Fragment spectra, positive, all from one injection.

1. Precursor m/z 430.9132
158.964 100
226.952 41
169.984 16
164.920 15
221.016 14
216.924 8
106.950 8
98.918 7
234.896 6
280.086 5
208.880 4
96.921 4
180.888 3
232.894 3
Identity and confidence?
Reads as inorganic or metal-containing ion. A better scan would help confirm this. Observed at 0.2 min.

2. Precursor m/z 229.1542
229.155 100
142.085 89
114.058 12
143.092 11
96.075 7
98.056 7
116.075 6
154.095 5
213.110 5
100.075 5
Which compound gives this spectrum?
Tentatively Tmap, CC(C(=O)N1CCCC1C(=O)[O-])[N+](C)(C)C (C11H20N2O3, [M+H]+). A better scan would help confirm this. Observed at 0.4 min.
Fragment ions: 229.155: C11H21N2O3+ precursor; 142.085: C7H12NO2+; 100.075: C5H10NO+
Possible structures for C11H20N2O3 [M+H]+ (probability): Tmap, CC(C(=O)N1CCCC1C(=O)[O-])[N+](C)(C)C, p=0.67; not listed, p=0.33

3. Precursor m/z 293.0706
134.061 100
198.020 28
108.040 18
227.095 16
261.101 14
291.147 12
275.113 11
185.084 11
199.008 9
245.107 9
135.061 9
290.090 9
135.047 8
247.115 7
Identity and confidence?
Tentatively N4-Acetylsulfadiazine, CC(=O)Nc1ccc(S(=O)(=O)Nc2ncccn2)cc1 (C12H12N4O3S, [M+H]+). Likely class: Benzene and substituted derivatives. A better scan would help confirm this. Observed at 2.4 min.
Fragment ions: 134.061: C8H8NO+
Possible structures for C12H12N4O3S [M+H]+ (probability): N4-Acetylsulfadiazine, CC(=O)Nc1ccc(S(=O)(=O)Nc2ncccn2)cc1, p=0.54; N-[4-(pyrazin-2-ylsulfamoyl)phenyl]acetamide, CC(=O)Nc1ccc(S(=O)(=O)Nc2cnccn2)cc1, p=0.07; N-[4-(pyridazin-3-ylsulfamoyl)phenyl]acetamide, CC(=O)Nc1ccc(S(=O)(=O)Nc2cccnn2)cc1, p=0.05; not listed, p=0.34

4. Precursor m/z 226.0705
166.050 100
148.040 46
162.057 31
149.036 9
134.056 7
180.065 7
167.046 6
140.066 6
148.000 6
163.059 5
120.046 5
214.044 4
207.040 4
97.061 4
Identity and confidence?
C10H12NO5+; most likely C10H11NO5 as [M+H]+. No structure assigned. Observed at 2.9 min.
Fragment ions: 180.065: C9H10NO3+; 166.050: C8H8NO3+

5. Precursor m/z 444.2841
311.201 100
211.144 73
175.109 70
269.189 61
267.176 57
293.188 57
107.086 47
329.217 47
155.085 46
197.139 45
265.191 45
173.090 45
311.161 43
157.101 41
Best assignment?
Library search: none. No confident formula. By mass alone: 157.101 C12H13+, 155.085 C12H11+, 107.086 C8H11+. Observed at 2.9 min.

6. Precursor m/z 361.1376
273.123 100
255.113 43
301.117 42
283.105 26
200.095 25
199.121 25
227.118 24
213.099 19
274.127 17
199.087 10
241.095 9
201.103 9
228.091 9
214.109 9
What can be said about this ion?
C18H21N2O6+; most likely C18H20N2O6 as [M+H]+. No structure assigned. Observed at 3.1 min.
Fragment ions: 301.117: C16H17N2O4+; 283.105: C16H15N2O3+; 273.123: C15H17N2O3+; 255.113: C15H15N2O2+; 241.095: C14H13N2O2+; 227.118: C14H15N2O+; 201.103: C12H13N2O+; 199.121: C13H15N2+; 199.087: C12H11N2O+

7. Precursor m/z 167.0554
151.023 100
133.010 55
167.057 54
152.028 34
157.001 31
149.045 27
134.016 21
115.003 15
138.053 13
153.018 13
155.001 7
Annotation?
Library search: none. No confident formula. Mass differences fit H2O to 149.045. Observed at 3.1 min.

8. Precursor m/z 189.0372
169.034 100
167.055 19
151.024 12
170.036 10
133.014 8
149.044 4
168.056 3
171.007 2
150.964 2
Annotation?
Best ion formula, uncertain: C5H10NaO6+. Another ion of the same compound would help confirm this. Some main peaks are unassigned, so the spectrum may be mixed. Observed at 3.1 min.

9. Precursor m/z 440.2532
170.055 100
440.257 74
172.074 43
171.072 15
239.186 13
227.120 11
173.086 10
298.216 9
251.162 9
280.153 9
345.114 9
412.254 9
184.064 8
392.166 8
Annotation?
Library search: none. No confident formula. Observed at 3.2 min.

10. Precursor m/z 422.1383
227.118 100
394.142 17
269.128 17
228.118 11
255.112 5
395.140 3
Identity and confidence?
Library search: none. Ranked ion formulas (unconfirmed): C19H24N3O6S+ (88% of fragment height). Mass differences fit CO to 394.142. Observed at 3.3 min.

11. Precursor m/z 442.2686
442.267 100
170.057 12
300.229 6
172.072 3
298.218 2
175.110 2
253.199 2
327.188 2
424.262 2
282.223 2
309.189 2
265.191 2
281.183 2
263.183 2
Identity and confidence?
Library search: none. No confident formula. Observed at 3.5 min.

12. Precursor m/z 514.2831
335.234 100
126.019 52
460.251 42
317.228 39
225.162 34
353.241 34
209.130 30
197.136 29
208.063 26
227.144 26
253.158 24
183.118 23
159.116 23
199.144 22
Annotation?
Tentatively 7-oxo-taurodeoxycholate, CC(CCC(=O)NCCS(=O)(=O)O)C1CCC2C3C(=O)CC4CC(O)CCC4(C)C3CC(O)C12C (C26H43NO7S, [M+H]+). Likely class: Steroids and steroid derivatives. Observed at 3.5 min.
Fragment ions: 460.251: C26H38NO4S+; 335.234: C24H31O+; 253.158: C18H21O+; 227.144: C16H19O+; 225.162: C17H21+; 208.063: C7H14NO4S+; 197.136: C12H21S+; 183.118: C11H19S+; 159.116: C12H15+; 126.019: C5H4NO3+
Possible structures for C26H43NO7S [M+H]+ (probability): 7-oxo-taurodeoxycholate, CC(CCC(=O)NCCS(=O)(=O)O)C1CCC2C3C(=O)CC4CC(O)CCC4(C)C3CC(O)C12C, p=0.51; not listed, p=0.49

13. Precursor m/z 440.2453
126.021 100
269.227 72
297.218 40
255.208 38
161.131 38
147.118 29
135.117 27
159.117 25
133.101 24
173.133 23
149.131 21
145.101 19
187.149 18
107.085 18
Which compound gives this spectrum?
C23H38NO5S+; most likely C23H37NO5S as [M+H]+. No structure assigned. Likely class: Steroids and steroid derivatives. Observed at 3.7 min.
Fragment ions: 255.208: C19H27+; 173.133: C13H17+; 161.131: C12H17+; 159.117: C12H15+; 149.131: C11H17+; 145.101: C11H13+; 135.117: C10H15+; 133.101: C10H13+; 126.021: C2H8NO3S+; 107.085: C8H11+
Possible structures (probability): CC12CCC(O)CC1CCC1C2CCC2(C)C(C(O)C(=O)NCCS(=O)(=O)O)CCC12 as [M+H-H2O]+ (in silico), p=0.07; CC12CCC(O)CC1=CCC1C2CCC2(C)C(CC(=O)NCCS(=O)(=O)O)CCC12 as [M+H]+ (in silico), p=0.06; CC12CCC3C(CCC4CC(CC(=O)NCCS(=O)(=O)O)=CCC43C)C1CCC2O as [M+H]+ (in silico), p=0.05; not listed, p=0.82

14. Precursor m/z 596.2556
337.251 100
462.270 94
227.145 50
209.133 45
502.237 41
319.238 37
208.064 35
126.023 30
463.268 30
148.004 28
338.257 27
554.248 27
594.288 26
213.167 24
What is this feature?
[M+H]+ of C26H45NO10S2; a weak lead is 3-Sulfocholyltaurine, CC(CCC(=O)NCCS(=O)(=O)O)C1CCC2C3C(O)CC4CC(OS(=O)(=O)O)CCC4(C)C3CC(O)C12C or something close to it. Likely class: Steroids and steroid derivatives. Observed at 3.8 min.
Fragment ions: 463.268: C23H43O7S+; 337.251: C24H33O+; 227.145: C13H23OS+; 213.167: C13H25S+; 208.064: C7H14NO4S+; 126.023: C2H8NO3S+
Possible structures for C26H45NO10S2 [M+H]+ (probability): 3-Sulfocholyltaurine, CC(CCC(=O)NCCS(=O)(=O)O)C1CCC2C3C(O)CC4CC(OS(=O)(=O)O)CCC4(C)C3CC(O)C12C, p=0.40; CC(CCC(=O)NCCS(=O)(=O)O)C1CCC2C3C(OS(=O)(=O)O)CC4CC(O)CCC4(C)C3CC(O)C12C, p=0.13; CC(CCC(=O)NCCS(=O)(=O)O)C1CCC2C3C(OS(=O)(=O)O)C(O)C4CC(O)CCC4(C)C3CCC12C, p=0.06; not listed, p=0.41

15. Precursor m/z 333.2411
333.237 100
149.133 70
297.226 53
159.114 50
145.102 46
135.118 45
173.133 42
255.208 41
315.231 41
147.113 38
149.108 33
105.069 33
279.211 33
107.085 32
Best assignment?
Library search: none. No confident formula. Mass differences fit H2O to 315.231. By mass alone: 173.133 C13H17+, 149.133 C11H17+, 135.118 C10H15+, 107.085 C8H11+, 105.069 C8H9+. Observed at 3.8 min.

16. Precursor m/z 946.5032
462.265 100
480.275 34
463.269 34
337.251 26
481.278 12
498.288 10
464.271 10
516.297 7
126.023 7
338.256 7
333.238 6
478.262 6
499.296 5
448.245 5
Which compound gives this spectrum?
Best ion formula, uncertain: C47H77O19+. The selected precursor is its M+1 isotope peak. Observed at 3.8 min.

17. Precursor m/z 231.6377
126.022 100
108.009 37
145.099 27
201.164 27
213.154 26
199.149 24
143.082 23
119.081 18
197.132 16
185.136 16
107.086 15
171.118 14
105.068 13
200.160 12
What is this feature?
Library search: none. No confident formula. Observed at 4.1 min.

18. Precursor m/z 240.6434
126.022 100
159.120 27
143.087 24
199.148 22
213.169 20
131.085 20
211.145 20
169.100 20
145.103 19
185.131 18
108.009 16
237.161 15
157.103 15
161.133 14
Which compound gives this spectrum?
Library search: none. No confident formula. Observed at 4.1 min.

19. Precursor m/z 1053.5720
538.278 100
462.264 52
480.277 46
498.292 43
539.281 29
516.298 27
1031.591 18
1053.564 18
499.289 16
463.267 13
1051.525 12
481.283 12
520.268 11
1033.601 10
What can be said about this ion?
The ion is C52H90N2NaO14S2+. Observed at 4.2 min.

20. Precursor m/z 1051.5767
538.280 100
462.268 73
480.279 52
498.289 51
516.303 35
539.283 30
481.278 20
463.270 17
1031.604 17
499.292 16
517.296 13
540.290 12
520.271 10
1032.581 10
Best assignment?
Best ion formula, uncertain: C54H89N2O14P2+. The call may need more than this one scan. Observed at 4.2 min.

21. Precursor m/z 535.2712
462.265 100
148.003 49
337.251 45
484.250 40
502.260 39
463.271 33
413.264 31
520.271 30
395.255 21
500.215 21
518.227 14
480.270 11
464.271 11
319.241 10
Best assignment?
Best ion formula, uncertain: C27H44NaO7S+. Another ion of the same compound would help confirm this. Observed at 4.2 min.

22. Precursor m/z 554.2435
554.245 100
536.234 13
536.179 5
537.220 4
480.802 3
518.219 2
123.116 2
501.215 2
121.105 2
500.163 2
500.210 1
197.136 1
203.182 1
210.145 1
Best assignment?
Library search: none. No confident formula. Mass differences fit H2O to 536.234, 2 H2O to 518.219, 3 H2O to 500.210. Observed at 4.2 min.

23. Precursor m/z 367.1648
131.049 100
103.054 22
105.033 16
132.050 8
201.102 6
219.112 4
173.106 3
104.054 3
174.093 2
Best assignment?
C21H23N2O4+; most likely C21H22N2O4 as [M+H]+. No structure assigned. A better scan would help confirm this. Observed at 4.3 min.
Fragment ions: 201.102: C12H13N2O+; 131.049: C9H7O+; 105.033: C7H5O+; 103.054: C8H7+
Possible structures (probability): O=C(C=Cc1ccccc1)NCCCC(NC(=O)c1ccccc1)C(=O)O as [M+H]+ (in silico), p=0.12; Cinmetacin, COc1ccc2c(c1)c(CC(=O)O)c(C)n2C(=O)C=Cc1ccccc1 as [M+NH4]+, p=0.08; O=C(C=Cc1ccccc1)NC(CCCNC(=O)c1ccccc1)C(=O)O as [M+H]+ (in silico), p=0.03; not listed, p=0.77

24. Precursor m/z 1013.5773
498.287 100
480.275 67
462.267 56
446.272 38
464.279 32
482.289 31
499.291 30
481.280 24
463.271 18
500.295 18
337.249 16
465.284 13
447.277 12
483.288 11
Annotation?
Best ion formula, uncertain: C52H89N2O13S2+. Another ion of the same compound would help confirm this. Observed at 4.3 min.

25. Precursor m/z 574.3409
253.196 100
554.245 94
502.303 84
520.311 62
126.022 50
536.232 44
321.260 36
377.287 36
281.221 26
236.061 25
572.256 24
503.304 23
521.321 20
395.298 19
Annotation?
[M+H]+ of C29H51NO8S; probably CC(CCC(O)C(C)C(=O)NCCS(=O)(=O)O)C1CCC2C3C(O)CC4CC(O)CCC4(C)C3CC(O)C12C or a near isomer. Likely class: Steroids and steroid derivatives. Observed at 4.4 min.
Fragment ions: 520.311: C29H46NO5S+; 126.022: C2H8NO3S+
Possible structures for C29H51NO8S [M+H]+ (probability): CC(CCC(O)C(C)C(=O)NCCS(=O)(=O)O)C1CCC2C3C(O)CC4CC(O)CCC4(C)C3CC(O)C12C, p=0.18; not listed, p=0.82

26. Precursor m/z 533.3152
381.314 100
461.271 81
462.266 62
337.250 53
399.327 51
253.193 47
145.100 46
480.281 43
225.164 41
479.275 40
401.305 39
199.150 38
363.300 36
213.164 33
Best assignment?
C27H49O8S+; most likely C27H48O8S as [M+H]+. No structure assigned. Likely class: Steroids and steroid derivatives. Observed at 4.4 min.
Fragment ions: 461.271: C27H41O4S+; 399.327: C24H47O2S+; 337.250: C24H33O+; 253.193: C19H25+; 225.164: C17H21+; 213.164: C16H21+; 199.150: C12H23S+; 145.100: C11H13+

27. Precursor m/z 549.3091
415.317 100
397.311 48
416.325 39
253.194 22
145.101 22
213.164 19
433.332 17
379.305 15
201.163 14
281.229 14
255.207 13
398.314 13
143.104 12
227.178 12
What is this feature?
C27H49O9S+; most likely C27H48O9S as [M+H]+. No structure assigned. Likely class: Steroids and steroid derivatives. Observed at 4.4 min.
Fragment ions: 433.332: C24H49O4S+; 397.311: C24H45O2S+; 379.305: C20H43O6+; 281.229: C18H33S+; 253.194: C19H25+; 227.178: C17H23+; 213.164: C16H21+; 201.163: C15H21+; 145.101: C11H13+
Possible structures for C27H48O9S [M+H]+ (probability): 5beta-scymnol sulfate, CC(CCC(O)C(CO)COS(=O)(=O)O)C1CCC2C3C(O)CC4CC(O)CCC4(C)C3CC(O)C12C, p=0.30; not listed, p=0.70

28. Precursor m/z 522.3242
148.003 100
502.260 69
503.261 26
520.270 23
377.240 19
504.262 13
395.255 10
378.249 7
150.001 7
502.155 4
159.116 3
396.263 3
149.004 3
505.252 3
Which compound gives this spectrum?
The ion is C29H48NO5S+. A better scan would help confirm this. Some main peaks are unassigned, so the spectrum may be mixed. Observed at 4.4 min.

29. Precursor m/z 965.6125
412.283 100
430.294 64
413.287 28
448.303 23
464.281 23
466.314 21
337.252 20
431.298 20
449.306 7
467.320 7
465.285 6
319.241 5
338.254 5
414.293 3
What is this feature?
Best ion formula, uncertain: C53H86N2NaO12+. Another ion of the same compound would help confirm this. Observed at 4.6 min.

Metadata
Source given for the study: animalia
Acquired on: maXis
Preparation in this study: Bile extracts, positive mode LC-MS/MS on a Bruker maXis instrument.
Material: bile
Method: positive mode LC-MS/MS, maXis
Study: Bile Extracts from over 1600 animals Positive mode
